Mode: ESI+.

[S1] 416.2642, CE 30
62.0512:33 88.1119:100[C5H14N+] 105.0933:36 123.0801:40[C8H11O+] 400.0828:39
ID: Ion formula probably C21H38NO7+. Another ion of the same compound would help confirm this. The spectrum may be mixed. Elutes at 32 s.

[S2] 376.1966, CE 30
59.0603:47 88.1115:100 97.0647:52[C6H9O+] 99.0437:68[C5H7O2+] 101.0598:90[C5H9O2+] 109.0643:41[C7H9O+] 111.0811:38[C7H11O+] 113.0594:34[C6H9O2+] 115.0756:35[C6H11O2+] 123.0805:40[C8H11O+] 137.0966:40[C9H13O+] 140.9388:33 157.0854:34[C8H13O3+]
ID: Ion formula probably C17H30NO8+. The spectrum may be mixed. Elutes at 32 s.

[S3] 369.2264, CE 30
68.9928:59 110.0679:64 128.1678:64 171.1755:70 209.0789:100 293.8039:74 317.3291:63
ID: Ion formula probably C20H33O6+. This scan alone may not settle the call. Much of the strong signal is not assigned to this ion. The spectrum may be mixed. Elutes at 32 s.

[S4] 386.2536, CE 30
88.1119:100[C5H14N+] 103.1363:27 340.0369:28 378.9617:36
ID: Ion formula probably C20H36NO6+. This scan alone may not settle the call. The spectrum may be mixed. Elutes at 32 s.

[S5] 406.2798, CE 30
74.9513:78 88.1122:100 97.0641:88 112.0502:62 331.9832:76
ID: Ion formula probably C20H40NO7+. This scan alone may not settle the call. Much of the strong signal is not assigned to this ion. The spectrum may be mixed. Elutes at 32 s.

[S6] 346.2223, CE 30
74.0964:67[C4H12N+] 88.1117:99[C5H14N+] 99.0442:100[C5H7O2+] 113.0600:76[C6H9O2+] 123.8311:57
ID: Ion formula probably C17H32NO6+. Elutes at 33 s.

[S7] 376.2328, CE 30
59.0606:45 88.1120:100[C5H14N+] 97.0651:54[C6H9O+] 99.0435:45[C5H7O2+] 111.0804:33[C7H11O+] 113.0595:58[C6H9O2+] 123.0800:44[C8H11O+] 127.0759:37[C7H11O2+]
ID: Ion formula probably C18H34NO7+. Elutes at 33 s.

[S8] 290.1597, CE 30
101.0597:20[C5H9O2+] 105.0358:14 106.0017:15 132.0605:13 139.1112:23[C9H15O+] 169.0858:100[C9H13O3+] 227.1271:35[C12H19O4+ loss of CH5NO2]
ID: Ion C13H24NO6+, likely [M+NH4]+ of C13H20O6; structure open. Elutes at 33 s.

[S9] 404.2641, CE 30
56.0567:24 69.0422:22 83.0820:28 88.1119:100[C5H14N+] 97.0645:31[C6H9O+] 99.0440:35[C5H7O2+] 115.0741:25 123.0805:43[C8H11O+] 123.9611:27
ID: Ion formula probably C20H38NO7+. This scan alone may not settle the call. Elutes at 33 s.

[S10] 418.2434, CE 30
59.0603:52 60.0812:38[C3H10N+] 88.1121:100[C5H14N+] 113.0591:37[C6H9O2+] 268.1362:34 356.3575:37
ID: Ion formula probably C20H36NO8+. This scan alone may not settle the call. Elutes at 33 s.

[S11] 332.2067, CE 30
65.9401:40 70.0526:36 74.0970:39[C4H12N+] 88.1120:100[C5H14N+] 113.0596:58[C6H9O2+] 169.0861:81[C9H13O3+] 330.2903:44
ID: Ion formula probably C16H30NO6+. This scan alone may not settle the call. Elutes at 33 s.

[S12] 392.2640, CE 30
74.0967:43[C4H12N+] 88.1120:100[C5H14N+] 95.0857:42[C7H11+] 97.0648:81[C6H9O+] 99.0439:59[C5H7O2+] 101.0599:67[C5H9O2+] 108.9919:33 109.0649:51[C7H9O+] 113.0597:79[C6H9O2+] 123.0811:49[C8H11O+] 149.0230:53[C8H5O3+] 298.1963:40
ID: Ion formula probably C19H38NO7+. The spectrum may be mixed. Elutes at 33 s.

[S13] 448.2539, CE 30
88.1119:100[C5H14N+] 99.0441:17[C5H7O2+] 125.0963:16[C8H13O+] 175.0193:15 188.8394:16 359.3997:17
ID: Ion formula probably C21H38NO9+. Another ion of the same compound would help confirm this. The spectrum may be mixed. Elutes at 33 s.

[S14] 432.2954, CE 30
59.0605:37 88.1116:100[C5H14N+] 99.0435:25[C5H7O2+] 114.9219:20 123.0800:21[C8H11O+]
ID: Ion formula probably C22H42NO7+. This scan alone may not settle the call. The spectrum may be mixed. Elutes at 33 s.

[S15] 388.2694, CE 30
88.1119:100[C5H14N+] 136.8806:16 169.0860:16[C9H13O3+] 245.7799:14
ID: Ion formula probably C20H38NO6+. The spectrum may be mixed. Elutes at 33 s.

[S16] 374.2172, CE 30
74.0963:35[C4H12N+] 88.1120:100[C5H14N+] 111.0802:44[C7H11O+] 165.8669:30
ID: Ion formula probably C18H32NO7+. This scan alone may not settle the call. The spectrum may be mixed. Elutes at 33 s.

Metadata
MS platform: Thermo Orbitrap ID-X Tribrid
Study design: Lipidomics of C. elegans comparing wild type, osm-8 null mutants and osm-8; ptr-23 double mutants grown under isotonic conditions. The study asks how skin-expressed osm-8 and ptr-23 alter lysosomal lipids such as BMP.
Method: positive mode lipidomics, C18
Run type: pooled QC
Sample: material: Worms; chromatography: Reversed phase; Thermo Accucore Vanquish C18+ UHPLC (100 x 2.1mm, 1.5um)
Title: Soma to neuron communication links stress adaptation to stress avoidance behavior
